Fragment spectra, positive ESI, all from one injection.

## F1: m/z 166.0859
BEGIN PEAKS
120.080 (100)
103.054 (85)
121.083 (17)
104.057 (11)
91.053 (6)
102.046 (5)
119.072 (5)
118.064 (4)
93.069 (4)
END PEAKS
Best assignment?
[M+H]+ of C9H11NO2; best candidate, uncertain: Phenylalanine, NC(Cc1ccccc1)C(=O)O. Confidence 0.66. tR 0.5 min.
Ranked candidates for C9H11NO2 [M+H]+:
Phenylalanine, NC(Cc1ccccc1)C(=O)O: 66%
none of these: 34%
Fragment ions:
91.053 = C7H7+ (C2H5NO2 lost)
93.069 = C7H9+ (C2H3NO2 lost)
103.054 = C8H7+ (CH5NO2 lost)
118.064 = C8H8N+ (CH4O2 lost)
120.080 = C8H10N+ (CH2O2 lost)

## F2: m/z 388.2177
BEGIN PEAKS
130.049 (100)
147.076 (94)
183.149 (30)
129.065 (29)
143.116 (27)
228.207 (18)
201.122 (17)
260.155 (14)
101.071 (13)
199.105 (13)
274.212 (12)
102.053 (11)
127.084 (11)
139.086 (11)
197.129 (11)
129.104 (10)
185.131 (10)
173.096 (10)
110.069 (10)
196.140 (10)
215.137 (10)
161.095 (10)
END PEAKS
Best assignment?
Ion formula probably C16H30N5O6+. Confidence 0.59. tR 0.6 min.
Ranked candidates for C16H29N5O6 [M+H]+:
Gln-Leu-Gln, CC(C)CC(NC(=O)C(N)CCC(N)=O)C(=O)NC(CCC(N)=O)C(=O)O: 23%
Gln-Ile-Gln, CCC(C)C(NC(=O)C(N)CCC(N)=O)C(=O)NC(CCC(N)=O)C(=O)O: 10%
none of these: 67%
Fragment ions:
101.071 = C4H9N2O+
129.065 = C5H9N2O2+
130.049 = C5H8NO3+
139.086 = C7H11N2O+
147.076 = C5H11N2O3+
161.095 = C11H13O+
173.096 = C12H13O+
183.149 = C10H19N2O+
196.140 = C5H18N5O3+
197.129 = C10H17N2O2+
199.105 = C7H13N5O2+•
201.122 = C9H17N2O3+
215.137 = C10H19N2O3+
228.207 = C12H26N3O+
274.212 = C13H28N3O3+

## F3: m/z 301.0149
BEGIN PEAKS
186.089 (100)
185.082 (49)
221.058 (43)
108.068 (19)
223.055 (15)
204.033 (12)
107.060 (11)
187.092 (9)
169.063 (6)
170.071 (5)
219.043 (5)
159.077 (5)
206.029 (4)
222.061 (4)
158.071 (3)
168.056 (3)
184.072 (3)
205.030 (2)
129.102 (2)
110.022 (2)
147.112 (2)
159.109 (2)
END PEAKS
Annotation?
Losses from the precursor: SO3 to 221.058. Ranked ion formulas (unconfirmed): C10H10ClN4O3S+, score 0.13. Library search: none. tR 0.7 min.

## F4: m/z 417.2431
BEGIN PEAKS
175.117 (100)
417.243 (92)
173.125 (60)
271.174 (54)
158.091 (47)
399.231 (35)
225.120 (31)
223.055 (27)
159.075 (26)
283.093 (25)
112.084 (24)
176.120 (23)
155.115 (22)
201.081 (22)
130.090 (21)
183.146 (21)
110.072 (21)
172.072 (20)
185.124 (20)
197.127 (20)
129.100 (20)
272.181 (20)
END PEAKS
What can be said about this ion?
Likely formula C17H32N6O6 ([M+H]+, ion C17H33N6O6+). Likely class: Polypeptides. This scan alone may not settle the call. Confidence 0.88. tR 0.8 min.
Fragment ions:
158.091 = C6H12N3O2+
175.117 = C6H15N4O2+
197.127 = C10H17N2O2+
223.055 = C7H7N6O3+
271.174 = C12H23N4O3+
417.243 = C17H33N6O6+ (precursor)

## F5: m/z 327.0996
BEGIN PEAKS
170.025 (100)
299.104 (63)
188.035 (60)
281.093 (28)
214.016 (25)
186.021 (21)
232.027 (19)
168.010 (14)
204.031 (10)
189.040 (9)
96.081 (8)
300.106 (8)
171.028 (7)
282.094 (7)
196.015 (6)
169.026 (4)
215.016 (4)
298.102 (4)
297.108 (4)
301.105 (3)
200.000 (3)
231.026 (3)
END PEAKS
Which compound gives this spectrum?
Losses from the precursor: CO to 299.104, CH2O2 to 281.093. Ranked ion formulas (unconfirmed): C14H19N2O5S+, score 0.65. If right, neutral C14H18N2O5S, [M+H]+. If C14H19N2O5S+: peaks explained: 299.104 C13H19N2O4S+, 281.093 C13H17N2O3S+, 232.027 C8H10NO5S+, 214.016 C8H8NO4S+, 204.031 C7H10NO4S+, 186.021 C7H8NO3S+, 170.025 C7H8NO2S+, 169.026 C3H9N2O4S+, 168.010 C7H6NO2S+, 96.081 C6H10N+. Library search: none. tR 0.9 min.

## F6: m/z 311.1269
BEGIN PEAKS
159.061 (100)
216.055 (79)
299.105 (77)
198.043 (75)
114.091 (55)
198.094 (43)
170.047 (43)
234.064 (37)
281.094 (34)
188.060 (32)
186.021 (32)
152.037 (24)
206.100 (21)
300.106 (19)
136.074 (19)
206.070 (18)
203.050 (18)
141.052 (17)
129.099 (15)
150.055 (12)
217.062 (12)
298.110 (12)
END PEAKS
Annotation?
Fragments with one fitting formula: 114.091 C6H12NO+. No confident formula. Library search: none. tR 0.9 min.

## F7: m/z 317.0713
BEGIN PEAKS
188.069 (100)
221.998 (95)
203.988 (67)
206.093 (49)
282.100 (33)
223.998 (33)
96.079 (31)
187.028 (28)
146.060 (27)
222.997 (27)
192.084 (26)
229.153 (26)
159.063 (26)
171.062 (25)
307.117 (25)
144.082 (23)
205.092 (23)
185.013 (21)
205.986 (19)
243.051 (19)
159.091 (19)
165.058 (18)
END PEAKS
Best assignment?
Fragments with one fitting formula: 159.091 C10H11N2+. Often a marker: 159.091 (tryptophan immonium); isomers are possible. No confident formula. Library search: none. tR 1.1 min.

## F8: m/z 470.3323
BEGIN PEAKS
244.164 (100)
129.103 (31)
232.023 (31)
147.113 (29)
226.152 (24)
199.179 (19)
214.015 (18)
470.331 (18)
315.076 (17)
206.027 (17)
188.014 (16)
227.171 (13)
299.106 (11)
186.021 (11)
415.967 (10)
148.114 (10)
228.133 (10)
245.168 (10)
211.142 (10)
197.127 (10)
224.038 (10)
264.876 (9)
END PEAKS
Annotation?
Ion formula probably C23H44N5O5+. Confidence 0.52. tR 1.2 min.
Fragment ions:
129.103 = C6H13N2O+
147.113 = C6H15N2O2+
197.127 = C10H17N2O2+
199.179 = C11H23N2O+
228.133 = C10H18N3O3+
232.023 = C11H6NO5+
244.164 = C11H22N3O3+
470.331 = C23H44N5O5+ (precursor)

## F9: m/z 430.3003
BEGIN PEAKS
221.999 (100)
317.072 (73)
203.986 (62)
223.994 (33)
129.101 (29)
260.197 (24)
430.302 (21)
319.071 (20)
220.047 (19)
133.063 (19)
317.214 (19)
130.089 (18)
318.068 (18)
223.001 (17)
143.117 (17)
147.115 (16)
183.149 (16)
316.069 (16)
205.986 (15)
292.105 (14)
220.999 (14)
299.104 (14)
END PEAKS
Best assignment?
Fragments with one fitting formula: 147.115 C11H15+. No confident formula. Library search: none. tR 1.2 min.

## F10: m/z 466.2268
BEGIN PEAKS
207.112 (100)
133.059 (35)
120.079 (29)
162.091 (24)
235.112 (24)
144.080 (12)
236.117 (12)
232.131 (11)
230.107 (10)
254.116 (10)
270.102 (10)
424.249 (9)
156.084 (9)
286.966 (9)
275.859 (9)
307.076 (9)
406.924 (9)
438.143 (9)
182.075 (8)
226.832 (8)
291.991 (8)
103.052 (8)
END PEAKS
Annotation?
Fragments with one fitting formula: 144.080 C10H10N+. No confident formula. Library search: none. tR 1.9 min.

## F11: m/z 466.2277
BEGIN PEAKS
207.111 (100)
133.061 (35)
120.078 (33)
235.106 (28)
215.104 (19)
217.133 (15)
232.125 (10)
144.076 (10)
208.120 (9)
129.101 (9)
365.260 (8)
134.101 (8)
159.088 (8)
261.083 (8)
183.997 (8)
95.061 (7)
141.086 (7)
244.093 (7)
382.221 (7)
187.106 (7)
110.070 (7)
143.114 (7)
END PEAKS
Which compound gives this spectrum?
Fragments with one fitting formula: 110.070 C5H8N3+. No confident formula. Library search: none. tR 2.0 min.

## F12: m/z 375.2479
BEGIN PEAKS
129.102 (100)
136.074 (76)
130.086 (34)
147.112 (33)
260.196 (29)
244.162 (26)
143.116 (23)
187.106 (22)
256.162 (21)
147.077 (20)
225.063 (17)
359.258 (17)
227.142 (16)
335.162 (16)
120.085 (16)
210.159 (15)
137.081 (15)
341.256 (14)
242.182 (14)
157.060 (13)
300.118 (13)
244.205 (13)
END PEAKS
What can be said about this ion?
Fragments with one fitting formula: 157.060 C6H9N2O3+, 147.112 C6H15N2O2+, 130.086 C6H12NO2+. No confident formula. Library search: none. tR 2.1 min.

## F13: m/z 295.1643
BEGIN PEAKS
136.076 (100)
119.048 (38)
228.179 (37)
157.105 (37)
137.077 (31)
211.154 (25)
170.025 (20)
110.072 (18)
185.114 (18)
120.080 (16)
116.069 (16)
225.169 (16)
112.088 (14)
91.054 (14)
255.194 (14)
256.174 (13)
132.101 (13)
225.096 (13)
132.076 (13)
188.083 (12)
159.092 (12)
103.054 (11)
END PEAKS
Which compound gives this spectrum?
Likely formula C15H22N2O4 ([M+H]+, ion C15H23N2O4+). tR 2.2 min.

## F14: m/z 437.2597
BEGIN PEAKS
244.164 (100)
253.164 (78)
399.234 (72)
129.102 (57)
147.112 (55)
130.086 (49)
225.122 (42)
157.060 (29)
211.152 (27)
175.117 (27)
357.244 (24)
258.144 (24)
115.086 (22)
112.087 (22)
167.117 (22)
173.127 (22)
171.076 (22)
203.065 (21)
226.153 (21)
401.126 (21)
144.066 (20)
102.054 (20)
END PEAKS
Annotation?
Fragments with one fitting formula: 157.060 C6H9N2O3+, 147.112 C6H15N2O2+, 130.086 C6H12NO2+, 129.102 C6H13N2O+, 115.086 C5H11N2O+, 102.054 C4H8NO2+. No confident formula. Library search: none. tR 2.2 min.

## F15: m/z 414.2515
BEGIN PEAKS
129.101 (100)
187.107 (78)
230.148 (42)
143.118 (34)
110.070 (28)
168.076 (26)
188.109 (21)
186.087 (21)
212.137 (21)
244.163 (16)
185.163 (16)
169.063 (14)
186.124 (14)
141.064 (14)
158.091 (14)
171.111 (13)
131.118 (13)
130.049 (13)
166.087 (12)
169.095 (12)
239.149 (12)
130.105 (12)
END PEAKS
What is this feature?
Fragments with one fitting formula: 158.091 C6H12N3O2+, 143.118 C7H15N2O+, 130.049 C5H8NO3+. No confident formula. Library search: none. tR 2.3 min.

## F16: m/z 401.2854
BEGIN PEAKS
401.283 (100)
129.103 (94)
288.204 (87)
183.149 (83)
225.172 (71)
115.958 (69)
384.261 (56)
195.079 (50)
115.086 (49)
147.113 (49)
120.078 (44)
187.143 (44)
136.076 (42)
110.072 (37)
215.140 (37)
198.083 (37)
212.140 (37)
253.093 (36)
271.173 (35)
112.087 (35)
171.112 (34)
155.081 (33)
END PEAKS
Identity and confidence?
Ion formula probably C18H37N6O4+. Confidence 0.56. tR 2.3 min.
Ranked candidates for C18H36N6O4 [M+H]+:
Leu-Arg-Ile, CCC(C)C(NC(=O)C(CCCN=C(N)N)NC(=O)C(N)CC(C)C)C(=O)O: 10%
Ile-Arg-Ile, CCC(C)C(N)C(=O)NC(CCCN=C(N)N)C(=O)NC(C(=O)O)C(C)CC: 7%
Arg-Ile-Ile, CCC(C)C(NC(=O)C(NC(=O)C(N)CCCN=C(N)N)C(C)CC)C(=O)O: 6%
Arg-Leu-Ile, CCC(C)C(NC(=O)C(CC(C)C)NC(=O)C(N)CCCN=C(N)N)C(=O)O: 5%
Arg-Ile-Leu, CCC(C)C(NC(=O)C(N)CCCN=C(N)N)C(=O)NC(CC(C)C)C(=O)O: 5%
none of these: 67%
Fragment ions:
112.087 = C5H10N3+
115.086 = C5H11N2O+
129.103 = C6H13N2O+
147.113 = C6H15N2O2+
155.081 = C7H11N2O2+
171.112 = C8H15N2O2+
183.149 = C10H19N2O+
187.143 = C9H19N2O2+
195.079 = C14H11O+
215.140 = C13H17N3+•
384.261 = C18H34N5O4+ (NH3 lost)
401.283 = C18H37N6O4+ (precursor)

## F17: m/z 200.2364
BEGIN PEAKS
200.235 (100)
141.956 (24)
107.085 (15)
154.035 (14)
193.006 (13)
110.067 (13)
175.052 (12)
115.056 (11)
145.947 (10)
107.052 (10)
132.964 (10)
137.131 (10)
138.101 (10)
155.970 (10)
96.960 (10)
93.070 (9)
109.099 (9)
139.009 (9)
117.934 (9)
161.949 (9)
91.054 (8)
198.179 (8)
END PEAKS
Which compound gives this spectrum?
Ion formula probably C13H30N+. tR 3.7 min.

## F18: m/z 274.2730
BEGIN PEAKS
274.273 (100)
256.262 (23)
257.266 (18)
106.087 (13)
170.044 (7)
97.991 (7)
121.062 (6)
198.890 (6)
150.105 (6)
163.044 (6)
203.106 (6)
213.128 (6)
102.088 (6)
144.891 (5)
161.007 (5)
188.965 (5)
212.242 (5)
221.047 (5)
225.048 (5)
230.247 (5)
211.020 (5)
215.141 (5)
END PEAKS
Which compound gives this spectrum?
The ion is C16H36NO2+. tR 4.1 min.

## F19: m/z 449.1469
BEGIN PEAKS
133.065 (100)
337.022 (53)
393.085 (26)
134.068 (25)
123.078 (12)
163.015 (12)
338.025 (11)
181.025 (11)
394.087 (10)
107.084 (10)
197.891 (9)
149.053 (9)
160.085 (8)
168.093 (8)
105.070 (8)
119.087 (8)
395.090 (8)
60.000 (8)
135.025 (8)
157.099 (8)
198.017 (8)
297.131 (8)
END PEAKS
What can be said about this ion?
Losses from the precursor: C4H8 to 393.085. Fragments with one fitting formula: 105.070 C8H9+. No confident formula. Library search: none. tR 4.1 min.

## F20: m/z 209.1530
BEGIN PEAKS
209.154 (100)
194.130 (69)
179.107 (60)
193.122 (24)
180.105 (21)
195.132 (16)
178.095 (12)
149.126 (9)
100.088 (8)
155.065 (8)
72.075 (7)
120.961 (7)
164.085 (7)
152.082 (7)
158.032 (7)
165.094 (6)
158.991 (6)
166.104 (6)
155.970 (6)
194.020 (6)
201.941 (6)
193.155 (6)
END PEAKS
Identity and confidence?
Likely formula C13H20O2 ([M+H]+, ion C13H21O2+). Confidence 0.74. tR 4.3 min.
Fragment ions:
179.107 = C11H15O2+ (C2H6 lost)
193.122 = C12H17O2+ (CH4 lost)
194.130 = C12H18O2+•
209.154 = C13H21O2+ (precursor)

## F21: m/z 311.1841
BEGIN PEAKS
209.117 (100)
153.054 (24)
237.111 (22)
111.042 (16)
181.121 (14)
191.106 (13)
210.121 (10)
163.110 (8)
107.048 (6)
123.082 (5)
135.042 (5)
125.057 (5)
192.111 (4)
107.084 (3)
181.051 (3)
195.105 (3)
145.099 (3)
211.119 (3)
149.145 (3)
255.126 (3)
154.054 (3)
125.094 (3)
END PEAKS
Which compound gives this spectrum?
Likely formula C17H26O5 ([M+H]+, ion C17H27O5+). Confidence 0.87. tR 4.4 min.
Fragment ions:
107.048 = C7H7O+
153.054 = C8H9O3+
163.110 = C11H15O+
181.121 = C11H17O2+
191.106 = C12H15O2+
209.117 = C12H17O3+
237.111 = C13H17O4+ (C4H10O lost)

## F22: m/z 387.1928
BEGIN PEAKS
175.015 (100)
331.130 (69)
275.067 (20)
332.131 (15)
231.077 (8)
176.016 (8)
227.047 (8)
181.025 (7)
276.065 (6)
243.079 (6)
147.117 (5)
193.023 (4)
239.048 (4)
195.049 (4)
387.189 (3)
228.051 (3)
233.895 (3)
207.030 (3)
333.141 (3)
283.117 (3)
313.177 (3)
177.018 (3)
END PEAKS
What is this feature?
Ion formula probably C19H32O6P+. Confidence 0.66. tR 4.8 min.
Ranked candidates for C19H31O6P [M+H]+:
CC(C)(C)c1ccc(OP2(=O)OCC(CO)(CO)CO2)c(C(C)(C)C)c1 (in silico): 18%
none of these: 82%
Fragment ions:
147.117 = C11H15+
175.015 = C6H8O4P+
181.025 = C5H10O5P+
227.047 = C10H12O4P+
231.077 = C10H16O4P+
275.067 = C11H16O6P+
331.130 = C15H24O6P+ (C4H8 lost)
387.189 = C19H32O6P+ (precursor)

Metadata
Organism or sample type: Homo sapiens
Instrument: maXis
Study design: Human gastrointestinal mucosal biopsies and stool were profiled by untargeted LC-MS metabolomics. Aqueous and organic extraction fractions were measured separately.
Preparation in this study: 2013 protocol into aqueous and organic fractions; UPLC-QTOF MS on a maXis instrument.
Method: organic extract, maXis
Material: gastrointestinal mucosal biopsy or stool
Title: Human dataset
Accession: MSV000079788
